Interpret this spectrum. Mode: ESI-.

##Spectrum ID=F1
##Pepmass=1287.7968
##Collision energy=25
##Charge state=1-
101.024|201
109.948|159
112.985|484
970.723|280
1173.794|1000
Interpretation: Tentatively CCCCCCCCC=CCCCCCCCCCCCCCC(=O)NC(COC1OC(CO)C(OC2OC(CO)C(O)C(OC3OC(CO)C(O)C(O)C3NC(C)=O)C2O)C(O)C1O)C(O)C=CCCCCCCCCCCCCC or a related isomer (C62H114N2O18, [M+CF3COO]-). Another ion of the same compound would help confirm this. Estimated probability 0.51. Eluted at 12.3 min.
Peak assignments: 101.024 C4H5O3- | 112.985 C2F3O2-

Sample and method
Organism or sample type: Homo sapiens
MS platform: ABI Sciex 6600 TripleTOF
Material: Cultured cells
Strain: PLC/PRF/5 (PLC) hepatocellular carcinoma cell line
Genotype: circLARP2 knockout
This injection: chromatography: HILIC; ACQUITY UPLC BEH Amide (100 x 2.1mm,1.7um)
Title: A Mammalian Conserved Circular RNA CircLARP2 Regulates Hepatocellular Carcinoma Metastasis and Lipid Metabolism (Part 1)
